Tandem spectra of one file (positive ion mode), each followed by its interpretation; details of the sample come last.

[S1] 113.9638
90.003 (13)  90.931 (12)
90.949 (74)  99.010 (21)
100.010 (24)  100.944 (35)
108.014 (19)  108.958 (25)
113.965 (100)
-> Reads as inorganic or metal-containing ion. Confidence 0.80. Retention 11.5 min.

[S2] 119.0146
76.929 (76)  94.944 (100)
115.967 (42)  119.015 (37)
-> Reads as inorganic or metal-containing ion. Confidence 0.80. Retention 11.6 min.

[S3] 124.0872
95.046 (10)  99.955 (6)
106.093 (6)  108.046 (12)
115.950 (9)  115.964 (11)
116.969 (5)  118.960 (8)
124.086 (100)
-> The ion is C6H10N3+. A better scan would help confirm this. Retention 11.7 min.

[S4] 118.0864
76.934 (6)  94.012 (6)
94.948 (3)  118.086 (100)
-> Ion formula probably C5H12NO2+. Retention 11.7 min.

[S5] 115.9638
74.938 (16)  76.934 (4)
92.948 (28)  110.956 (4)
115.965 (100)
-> Reads as inorganic or metal-containing ion. Confidence 0.80. Retention 12.0 min.

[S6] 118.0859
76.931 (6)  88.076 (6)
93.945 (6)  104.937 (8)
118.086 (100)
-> Ion formula probably C5H12NO2+. Retention 12.3 min.

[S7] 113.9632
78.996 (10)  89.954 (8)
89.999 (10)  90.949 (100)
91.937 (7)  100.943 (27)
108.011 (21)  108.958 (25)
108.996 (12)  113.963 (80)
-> Reads as inorganic or metal-containing ion. Confidence 0.80. Retention 12.5 min.

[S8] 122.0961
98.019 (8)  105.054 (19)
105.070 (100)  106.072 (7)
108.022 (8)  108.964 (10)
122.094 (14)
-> The ion is C8H12N+. A better scan would help confirm this. Confidence 0.98. Retention 12.5 min.
Assigned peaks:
- 105.070 C8H9+ loss of NH3

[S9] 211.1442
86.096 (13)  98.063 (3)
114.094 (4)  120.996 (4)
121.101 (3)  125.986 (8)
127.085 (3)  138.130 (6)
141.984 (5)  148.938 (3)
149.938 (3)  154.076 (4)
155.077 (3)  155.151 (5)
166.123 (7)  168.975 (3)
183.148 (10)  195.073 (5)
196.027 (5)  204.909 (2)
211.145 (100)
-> Tentatively Cyclo(proline-leucine), CC(C)CC1NC(=O)C2CCCN2C1=O or a related isomer (C11H18N2O2, [M+H]+). Retention 12.5 min.

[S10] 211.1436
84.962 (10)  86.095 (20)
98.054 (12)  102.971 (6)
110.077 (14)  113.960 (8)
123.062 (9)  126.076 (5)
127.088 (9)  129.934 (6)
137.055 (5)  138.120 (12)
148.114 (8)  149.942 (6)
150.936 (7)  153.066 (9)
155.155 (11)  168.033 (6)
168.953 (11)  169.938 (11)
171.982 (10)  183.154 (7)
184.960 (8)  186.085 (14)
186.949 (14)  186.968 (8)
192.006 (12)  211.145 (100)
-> The ion is C11H19N2O2+. A better scan would help confirm this. Retention 12.5 min.

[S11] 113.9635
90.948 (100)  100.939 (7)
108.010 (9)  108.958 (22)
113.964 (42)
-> Reads as iron adduct ion (FeC2H4NO+). A better scan would help confirm this. Confidence 0.95. Retention 12.5 min.

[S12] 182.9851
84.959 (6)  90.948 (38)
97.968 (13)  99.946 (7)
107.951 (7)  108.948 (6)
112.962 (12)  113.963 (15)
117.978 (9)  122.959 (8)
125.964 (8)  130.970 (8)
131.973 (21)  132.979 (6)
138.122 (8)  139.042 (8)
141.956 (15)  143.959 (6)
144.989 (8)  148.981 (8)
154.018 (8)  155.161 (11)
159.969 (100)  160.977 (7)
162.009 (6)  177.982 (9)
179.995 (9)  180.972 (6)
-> Reads as inorganic or metal-containing ion. A better scan would help confirm this. Confidence 0.78. Retention 12.5 min.

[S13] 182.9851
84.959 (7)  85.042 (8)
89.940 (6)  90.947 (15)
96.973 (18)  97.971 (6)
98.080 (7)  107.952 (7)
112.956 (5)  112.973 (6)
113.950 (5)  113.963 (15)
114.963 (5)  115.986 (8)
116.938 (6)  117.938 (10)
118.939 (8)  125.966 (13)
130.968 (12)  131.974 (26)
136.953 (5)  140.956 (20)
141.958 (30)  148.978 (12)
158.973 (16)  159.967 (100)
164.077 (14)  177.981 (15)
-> Reads as inorganic or metal-containing ion. A better scan would help confirm this. Confidence 0.78. Retention 12.5 min.

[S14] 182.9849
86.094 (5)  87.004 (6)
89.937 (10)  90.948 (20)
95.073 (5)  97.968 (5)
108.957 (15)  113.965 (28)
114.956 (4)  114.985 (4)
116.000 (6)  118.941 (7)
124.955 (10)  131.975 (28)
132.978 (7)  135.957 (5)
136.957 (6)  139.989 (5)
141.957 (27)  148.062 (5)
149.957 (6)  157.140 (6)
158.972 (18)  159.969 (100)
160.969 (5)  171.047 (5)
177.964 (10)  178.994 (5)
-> Reads as inorganic or metal-containing ion. A better scan would help confirm this. Confidence 0.78. Retention 12.6 min.

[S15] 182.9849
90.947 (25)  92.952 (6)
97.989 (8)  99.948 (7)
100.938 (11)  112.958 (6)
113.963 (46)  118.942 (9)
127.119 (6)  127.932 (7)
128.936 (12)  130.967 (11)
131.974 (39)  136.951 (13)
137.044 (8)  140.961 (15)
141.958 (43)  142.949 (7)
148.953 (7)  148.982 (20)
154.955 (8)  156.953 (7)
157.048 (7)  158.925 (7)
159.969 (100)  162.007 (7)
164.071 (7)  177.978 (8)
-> Reads as inorganic or metal-containing ion. A better scan would help confirm this. Confidence 0.78. Retention 12.6 min.

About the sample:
Species named by the depositors: Escherichia coli
Acquired on: maXis 4G
Run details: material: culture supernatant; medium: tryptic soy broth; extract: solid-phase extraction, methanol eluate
Dataset: AMG Bloom Attack
Tags: bacteria, cultures, bloom
MassIVE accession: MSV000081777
